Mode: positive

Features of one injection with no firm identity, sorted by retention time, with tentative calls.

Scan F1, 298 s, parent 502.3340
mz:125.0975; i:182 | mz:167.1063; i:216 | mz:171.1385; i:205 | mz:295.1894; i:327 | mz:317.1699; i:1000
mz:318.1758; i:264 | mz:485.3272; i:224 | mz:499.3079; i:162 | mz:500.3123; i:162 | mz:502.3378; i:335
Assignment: No formula scored well. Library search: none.

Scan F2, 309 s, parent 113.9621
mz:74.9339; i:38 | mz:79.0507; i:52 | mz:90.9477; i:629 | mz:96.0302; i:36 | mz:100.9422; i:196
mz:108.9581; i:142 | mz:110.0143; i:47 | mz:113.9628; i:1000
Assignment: Likely inorganic or metal-containing ion. This scan alone may not settle the call. Estimated probability 0.74.

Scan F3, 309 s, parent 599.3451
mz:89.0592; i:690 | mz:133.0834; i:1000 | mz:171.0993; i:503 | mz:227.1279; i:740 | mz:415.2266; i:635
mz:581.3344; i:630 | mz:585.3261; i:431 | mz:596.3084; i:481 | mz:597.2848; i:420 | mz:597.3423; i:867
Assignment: Losses from the precursor: H2O to 581.3344. Low-mass fragments fit 89.0592 C4H9O2+. Commonly read as 89.0592 (polyethylene glycol unit), though other structures fit. No formula scored well. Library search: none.

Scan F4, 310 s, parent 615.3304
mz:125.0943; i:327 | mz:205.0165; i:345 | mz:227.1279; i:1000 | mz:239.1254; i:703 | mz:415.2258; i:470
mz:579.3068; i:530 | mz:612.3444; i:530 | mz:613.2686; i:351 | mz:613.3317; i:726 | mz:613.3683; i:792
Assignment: Losses from the precursor: 2 H2O to 579.3068. No formula scored well. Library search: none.

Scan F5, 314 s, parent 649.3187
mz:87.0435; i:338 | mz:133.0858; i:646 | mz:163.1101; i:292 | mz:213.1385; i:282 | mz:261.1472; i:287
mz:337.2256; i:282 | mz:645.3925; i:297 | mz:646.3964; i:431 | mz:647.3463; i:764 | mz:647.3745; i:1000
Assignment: Low-mass fragments fit 133.0858 C6H13O3+, 87.0435 C4H7O2+. Commonly read as 133.0858 (polyethylene glycol unit), though other structures fit. No formula scored well. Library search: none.

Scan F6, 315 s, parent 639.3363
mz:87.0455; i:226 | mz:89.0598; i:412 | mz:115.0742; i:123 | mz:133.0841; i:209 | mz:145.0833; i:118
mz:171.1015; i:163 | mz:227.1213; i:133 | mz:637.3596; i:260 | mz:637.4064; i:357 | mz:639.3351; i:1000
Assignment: Ion formula probably C31H52NaO12+. This scan alone may not settle the call.

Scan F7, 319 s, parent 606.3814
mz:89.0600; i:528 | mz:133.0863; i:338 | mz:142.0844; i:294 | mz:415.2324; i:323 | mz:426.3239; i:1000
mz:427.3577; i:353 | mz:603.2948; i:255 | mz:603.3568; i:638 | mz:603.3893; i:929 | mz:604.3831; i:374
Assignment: Low-mass fragments fit 133.0863 C6H13O3+, 89.0600 C4H9O2+. Commonly read as 133.0863 (polyethylene glycol unit), 89.0600 (polyethylene glycol unit), though other structures fit. No formula scored well. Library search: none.

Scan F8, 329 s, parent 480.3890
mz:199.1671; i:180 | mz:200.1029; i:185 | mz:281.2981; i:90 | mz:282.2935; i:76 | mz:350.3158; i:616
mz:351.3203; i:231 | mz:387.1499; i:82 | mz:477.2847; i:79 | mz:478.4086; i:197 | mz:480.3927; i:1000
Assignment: No formula scored well. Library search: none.

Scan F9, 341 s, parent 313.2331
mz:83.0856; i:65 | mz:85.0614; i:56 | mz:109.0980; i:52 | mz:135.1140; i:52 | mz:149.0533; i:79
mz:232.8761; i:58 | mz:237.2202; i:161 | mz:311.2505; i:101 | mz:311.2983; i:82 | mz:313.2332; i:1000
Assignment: Ion formula probably C16H34NaO4+. This ion alone may not settle the call.

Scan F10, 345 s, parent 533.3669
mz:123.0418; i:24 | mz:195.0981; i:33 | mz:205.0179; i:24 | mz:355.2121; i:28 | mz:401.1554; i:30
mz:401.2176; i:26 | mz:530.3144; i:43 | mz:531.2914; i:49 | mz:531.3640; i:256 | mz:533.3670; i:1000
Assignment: Ion formula probably C26H54NaO9+. This ion alone may not settle the call.

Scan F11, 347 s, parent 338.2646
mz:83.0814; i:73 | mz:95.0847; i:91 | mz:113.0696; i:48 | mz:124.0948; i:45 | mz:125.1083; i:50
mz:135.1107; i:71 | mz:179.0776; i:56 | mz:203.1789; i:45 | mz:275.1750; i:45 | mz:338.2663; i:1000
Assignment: Ion formula probably C18H37NNaO3+. This ion alone may not settle the call.

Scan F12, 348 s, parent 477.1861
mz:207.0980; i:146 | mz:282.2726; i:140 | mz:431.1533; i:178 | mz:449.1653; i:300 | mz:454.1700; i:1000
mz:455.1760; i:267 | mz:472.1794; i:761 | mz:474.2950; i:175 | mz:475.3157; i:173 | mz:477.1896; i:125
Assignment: No formula scored well. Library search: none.

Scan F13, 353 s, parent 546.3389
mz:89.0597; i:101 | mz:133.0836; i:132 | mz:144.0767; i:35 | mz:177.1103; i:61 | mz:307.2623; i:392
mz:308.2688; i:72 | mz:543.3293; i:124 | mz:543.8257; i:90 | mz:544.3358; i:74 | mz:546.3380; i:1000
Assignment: Low-mass fragments fit 89.0597 C4H9O2+. Commonly read as 89.0597 (polyethylene glycol unit), though other structures fit. No formula scored well. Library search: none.

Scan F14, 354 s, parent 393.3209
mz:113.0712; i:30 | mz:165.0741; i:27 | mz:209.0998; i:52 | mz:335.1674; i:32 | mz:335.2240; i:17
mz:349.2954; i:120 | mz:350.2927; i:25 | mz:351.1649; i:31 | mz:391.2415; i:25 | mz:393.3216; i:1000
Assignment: Composition C21H45O6+; not identified further. This scan alone may not settle the call.

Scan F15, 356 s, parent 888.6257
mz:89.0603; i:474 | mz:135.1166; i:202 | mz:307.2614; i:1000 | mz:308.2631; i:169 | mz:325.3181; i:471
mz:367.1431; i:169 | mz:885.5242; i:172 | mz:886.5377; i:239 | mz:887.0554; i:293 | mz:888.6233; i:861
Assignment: Low-mass fragments fit 135.1166 C10H15+. No formula scored well. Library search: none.

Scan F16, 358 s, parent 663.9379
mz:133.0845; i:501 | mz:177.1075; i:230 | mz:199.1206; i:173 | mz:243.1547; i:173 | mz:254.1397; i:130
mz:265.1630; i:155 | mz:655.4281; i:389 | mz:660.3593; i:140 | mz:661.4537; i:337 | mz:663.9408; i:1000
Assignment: No formula scored well. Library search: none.

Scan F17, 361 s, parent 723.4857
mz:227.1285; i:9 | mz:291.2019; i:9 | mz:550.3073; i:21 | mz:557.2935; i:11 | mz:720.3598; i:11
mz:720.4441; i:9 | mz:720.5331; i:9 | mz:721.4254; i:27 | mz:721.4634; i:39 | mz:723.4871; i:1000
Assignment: Ion formula probably C35H72NaO13+. This ion alone may not settle the call.

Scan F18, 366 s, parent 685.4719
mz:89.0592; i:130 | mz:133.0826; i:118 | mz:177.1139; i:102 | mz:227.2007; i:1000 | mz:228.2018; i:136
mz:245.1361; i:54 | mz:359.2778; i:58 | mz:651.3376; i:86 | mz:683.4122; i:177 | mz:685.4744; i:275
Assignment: Tentatively CCCCCCCCCCCC(=O)OCCOCCOCCOCCOCCOCCOCCOCCOCCOCCOCCO or a related isomer (C34H68O13, [M+H]+). This scan alone may not settle the call. Estimated probability 0.54.
Possible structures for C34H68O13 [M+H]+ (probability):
- CCCCCCCCCCCC(=O)OCCOCCOCCOCCOCCOCCOCCOCCOCCOCCOCCO 0.54
- something else 0.46

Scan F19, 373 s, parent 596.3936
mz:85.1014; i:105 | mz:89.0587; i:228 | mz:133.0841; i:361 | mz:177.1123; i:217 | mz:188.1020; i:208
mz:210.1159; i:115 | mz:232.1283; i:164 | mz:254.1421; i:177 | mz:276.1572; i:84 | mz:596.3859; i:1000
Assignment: Low-mass fragments fit 85.1014 C6H13+. No formula scored well. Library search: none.

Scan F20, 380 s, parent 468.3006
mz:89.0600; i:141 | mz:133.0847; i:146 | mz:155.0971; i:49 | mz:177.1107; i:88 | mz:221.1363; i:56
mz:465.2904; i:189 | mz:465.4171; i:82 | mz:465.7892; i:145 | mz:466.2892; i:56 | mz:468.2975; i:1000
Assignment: Low-mass fragments fit 89.0600 C4H9O2+. Commonly read as 89.0600 (polyethylene glycol unit), though other structures fit. No formula scored well. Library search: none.

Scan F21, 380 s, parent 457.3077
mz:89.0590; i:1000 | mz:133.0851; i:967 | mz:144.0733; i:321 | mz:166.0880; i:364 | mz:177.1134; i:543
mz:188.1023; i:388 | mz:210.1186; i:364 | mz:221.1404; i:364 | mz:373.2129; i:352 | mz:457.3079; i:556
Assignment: Low-mass fragments fit 89.0590 C4H9O2+. Commonly read as 89.0590 (polyethylene glycol unit), though other structures fit. No formula scored well. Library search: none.

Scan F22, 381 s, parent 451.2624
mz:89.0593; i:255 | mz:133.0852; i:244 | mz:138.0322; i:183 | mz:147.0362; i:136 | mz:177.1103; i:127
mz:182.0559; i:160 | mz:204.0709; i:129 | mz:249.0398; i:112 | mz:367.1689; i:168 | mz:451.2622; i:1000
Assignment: Low-mass fragments fit 89.0593 C4H9O2+. Commonly read as 89.0593 (polyethylene glycol unit), though other structures fit. No formula scored well. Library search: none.

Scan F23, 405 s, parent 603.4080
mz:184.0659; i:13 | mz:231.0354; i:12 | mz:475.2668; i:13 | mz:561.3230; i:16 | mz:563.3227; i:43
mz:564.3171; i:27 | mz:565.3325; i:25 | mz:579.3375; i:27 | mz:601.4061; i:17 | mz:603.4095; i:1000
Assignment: Ion formula probably C30H60NaO10+. This ion alone may not settle the call.

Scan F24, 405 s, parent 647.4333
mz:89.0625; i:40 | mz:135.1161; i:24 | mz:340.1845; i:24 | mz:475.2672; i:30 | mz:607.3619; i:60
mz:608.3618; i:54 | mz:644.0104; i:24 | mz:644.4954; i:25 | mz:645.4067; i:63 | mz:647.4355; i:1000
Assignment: Low-mass fragments fit 135.1161 C10H15+. No formula scored well. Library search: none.

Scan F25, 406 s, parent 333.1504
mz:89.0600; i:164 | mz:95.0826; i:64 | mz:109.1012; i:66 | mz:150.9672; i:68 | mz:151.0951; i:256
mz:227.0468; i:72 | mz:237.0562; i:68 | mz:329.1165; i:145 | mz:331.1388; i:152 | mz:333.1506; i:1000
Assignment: Low-mass fragments fit 109.1012 C8H13+, 89.0600 C4H9O2+. Commonly read as 89.0600 (polyethylene glycol unit), though other structures fit. No formula scored well. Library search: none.

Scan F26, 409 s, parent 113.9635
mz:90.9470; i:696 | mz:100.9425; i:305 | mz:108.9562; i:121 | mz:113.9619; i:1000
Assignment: Likely inorganic or metal-containing ion. Estimated probability 0.80.

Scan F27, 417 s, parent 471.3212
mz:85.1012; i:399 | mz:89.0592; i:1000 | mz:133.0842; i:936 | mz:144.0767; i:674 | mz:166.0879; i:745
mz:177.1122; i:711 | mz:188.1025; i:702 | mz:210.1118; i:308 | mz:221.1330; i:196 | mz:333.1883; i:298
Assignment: Low-mass fragments fit 89.0592 C4H9O2+, 85.1012 C6H13+. Commonly read as 89.0592 (polyethylene glycol unit), though other structures fit. No formula scored well. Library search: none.

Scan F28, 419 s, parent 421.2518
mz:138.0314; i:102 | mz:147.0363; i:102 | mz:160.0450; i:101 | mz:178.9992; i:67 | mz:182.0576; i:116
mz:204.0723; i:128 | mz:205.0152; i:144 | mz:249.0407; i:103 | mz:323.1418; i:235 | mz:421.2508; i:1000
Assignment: No formula scored well. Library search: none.

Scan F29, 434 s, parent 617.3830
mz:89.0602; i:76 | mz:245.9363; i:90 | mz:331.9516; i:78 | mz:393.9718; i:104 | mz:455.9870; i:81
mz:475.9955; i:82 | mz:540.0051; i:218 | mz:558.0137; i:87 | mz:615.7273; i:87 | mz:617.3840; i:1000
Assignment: Low-mass fragments fit 89.0602 C4H9O2+. Commonly read as 89.0602 (polyethylene glycol unit), though other structures fit. No formula scored well. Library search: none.

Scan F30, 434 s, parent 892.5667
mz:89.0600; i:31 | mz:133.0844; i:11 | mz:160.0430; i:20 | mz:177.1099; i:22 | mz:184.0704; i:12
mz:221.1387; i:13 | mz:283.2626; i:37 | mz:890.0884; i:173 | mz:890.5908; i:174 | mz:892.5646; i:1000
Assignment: Low-mass fragments fit 89.0600 C4H9O2+. Commonly read as 89.0600 (polyethylene glycol unit), though other structures fit. No formula scored well. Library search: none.
